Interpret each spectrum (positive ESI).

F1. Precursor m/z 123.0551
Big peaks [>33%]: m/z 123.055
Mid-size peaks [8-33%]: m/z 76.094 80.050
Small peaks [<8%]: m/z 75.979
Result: Ion formula probably C6H7N2O+. Elutes at 9.0 min. Collision energy 50.

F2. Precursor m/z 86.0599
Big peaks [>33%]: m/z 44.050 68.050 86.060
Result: C4H8NO+; most likely C4H7NO as [M+H]+. No structure assigned. Confidence 0.77. The spectrum may be mixed. Elutes at 9.0 min. Collision energy 50.
Assigned peaks: 44.050 C2H6N+; 68.050 C4H6N+; 86.060 C4H8NO+ (precursor)

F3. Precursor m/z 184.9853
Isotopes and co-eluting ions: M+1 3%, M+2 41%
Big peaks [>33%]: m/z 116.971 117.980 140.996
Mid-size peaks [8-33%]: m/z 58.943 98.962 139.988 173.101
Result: Likely inorganic or metal-containing ion. Confidence 0.80. Elutes at 9.0 min. Collision energy 50.

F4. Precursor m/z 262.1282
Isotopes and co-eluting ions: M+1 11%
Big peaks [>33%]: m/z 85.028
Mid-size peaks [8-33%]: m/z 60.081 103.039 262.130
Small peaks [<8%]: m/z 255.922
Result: Probably CAR 4:1;O2, C11H19NO6, as [M+H]+. Confidence 0.83. Elutes at 9.0 min. Collision energy 50.
Assigned peaks: 60.081 C3H10N+; 85.028 C4H5O2+; 103.039 C4H7O3+; 262.130 C11H20NO6+ (precursor)

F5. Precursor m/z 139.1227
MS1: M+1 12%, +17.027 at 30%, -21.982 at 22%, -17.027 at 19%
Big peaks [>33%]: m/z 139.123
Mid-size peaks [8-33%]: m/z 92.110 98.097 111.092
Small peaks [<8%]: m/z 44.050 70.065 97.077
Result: Ion formula C8H15N2+; adduct and structure open. Confidence 0.99. Elutes at 9.0 min. Collision energy 50.
Assigned peaks: 44.050 C2H6N+; 70.065 C4H8N+; 97.077 C5H9N2+; 98.097 C6H12N+; 111.092 C6H11N2+; 139.123 C8H15N2+ (precursor)

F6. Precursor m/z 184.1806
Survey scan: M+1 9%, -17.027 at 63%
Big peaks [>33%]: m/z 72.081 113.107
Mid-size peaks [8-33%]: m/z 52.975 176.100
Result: C10H22N3+; most likely C10H21N3 as [M+H]+. No structure assigned. Confidence 0.78. Elutes at 9.0 min. Collision energy 50.
Assigned peaks: 72.081 C4H10N+; 113.107 C6H13N2+

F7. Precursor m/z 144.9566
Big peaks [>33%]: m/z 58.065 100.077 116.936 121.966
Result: Likely inorganic or metal-containing ion. A better scan would help confirm this. Confidence 0.78. Elutes at 9.0 min. Collision energy 50.

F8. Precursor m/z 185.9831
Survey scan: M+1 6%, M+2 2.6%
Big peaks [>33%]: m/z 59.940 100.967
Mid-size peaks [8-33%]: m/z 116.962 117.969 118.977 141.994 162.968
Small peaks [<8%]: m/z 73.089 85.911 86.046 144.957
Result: Likely inorganic or metal-containing ion. Confidence 0.80. Elutes at 9.0 min. Collision energy 50.

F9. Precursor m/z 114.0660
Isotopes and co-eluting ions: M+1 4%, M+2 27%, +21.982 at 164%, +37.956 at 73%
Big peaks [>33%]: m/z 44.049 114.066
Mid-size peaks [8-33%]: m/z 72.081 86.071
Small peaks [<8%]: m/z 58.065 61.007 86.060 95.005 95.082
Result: Likely Creatinine, CN1CC(=O)NC1=N (C4H7N3O, [M+H]+). Class: Carboxylic acids and derivatives. Confidence 0.87. Elutes at 9.0 min. Collision energy 50.
Assigned peaks: 44.049 C2H6N+; 86.071 C3H8N3+; 114.066 C4H8N3O+ (precursor)
Ranked candidates for C4H7N3O [M+H]+: Creatinine, CN1CC(=O)NC1=N, p=0.87; not listed, p=0.13

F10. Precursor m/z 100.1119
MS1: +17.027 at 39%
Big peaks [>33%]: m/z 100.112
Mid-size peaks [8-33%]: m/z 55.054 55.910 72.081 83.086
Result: C6H14N+; most likely C6H13N as [M+H]+. No structure assigned. Class: Organonitrogen compounds. Confidence 0.83. Elutes at 9.0 min. Collision energy 50.
Assigned peaks: 55.054 C4H7+; 72.081 C4H10N+; 83.086 C6H11+; 100.112 C6H14N+ (precursor)
Ranked candidates for C6H13N [M+H]+: Cyclohexylamine, NC1CCCCC1, p=0.42; 2-ethyl-3-methylcyclopropan-1-amine, CCC1C(C)C1N, p=0.16; 3-methylpent-3-en-2-amine, CC=C(C)C(C)N, p=0.09; not listed, p=0.33

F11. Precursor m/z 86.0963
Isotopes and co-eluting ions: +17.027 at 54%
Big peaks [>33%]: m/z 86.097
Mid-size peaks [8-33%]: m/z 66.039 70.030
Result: Ion formula C5H12N+; adduct and structure open. A better scan would help confirm this. Elutes at 9.0 min. Collision energy 50.

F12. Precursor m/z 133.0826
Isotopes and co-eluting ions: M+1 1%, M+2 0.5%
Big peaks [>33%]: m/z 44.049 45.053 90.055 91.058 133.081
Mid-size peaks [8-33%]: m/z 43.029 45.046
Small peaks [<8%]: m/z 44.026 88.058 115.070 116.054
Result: No confident match or formula. Elutes at 9.0 min. Collision energy 50.

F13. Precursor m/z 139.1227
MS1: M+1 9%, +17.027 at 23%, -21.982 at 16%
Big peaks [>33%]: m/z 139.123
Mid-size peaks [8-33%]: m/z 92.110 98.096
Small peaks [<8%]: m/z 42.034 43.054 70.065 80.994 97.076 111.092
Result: Ion formula C8H15N2+; adduct and structure open. Confidence 1.00. Elutes at 9.1 min. Collision energy 50.
Assigned peaks: 42.034 C2H4N+; 43.054 C3H7+; 70.065 C4H8N+; 97.076 C5H9N2+; 98.096 C6H12N+; 111.092 C6H11N2+; 139.123 C8H15N2+ (precursor)

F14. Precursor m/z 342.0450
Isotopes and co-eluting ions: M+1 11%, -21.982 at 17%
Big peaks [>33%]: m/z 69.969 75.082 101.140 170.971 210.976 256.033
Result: Likely inorganic or metal-containing ion. Confidence 0.80. Elutes at 9.1 min. Collision energy 50.

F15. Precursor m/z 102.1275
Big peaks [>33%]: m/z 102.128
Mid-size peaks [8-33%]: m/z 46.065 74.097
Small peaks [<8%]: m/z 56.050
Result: C6H16N+; most likely C6H15N as [M+H]+. No structure assigned. Class: Organonitrogen compounds. Confidence 0.85. Elutes at 9.1 min. Collision energy 50.
Assigned peaks: 46.065 C2H8N+; 74.097 C4H12N+; 102.128 C6H16N+ (precursor)
Ranked candidates for C6H15N [M+H]+: Triethylamine, CCN(CC)CC, p=0.48; hexylamine, CCCCCCN, p=0.06; not listed, p=0.46

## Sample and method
Mass spectrometer: Thermo Orbitrap Exploris 240
Run type: pooled QC
Sample: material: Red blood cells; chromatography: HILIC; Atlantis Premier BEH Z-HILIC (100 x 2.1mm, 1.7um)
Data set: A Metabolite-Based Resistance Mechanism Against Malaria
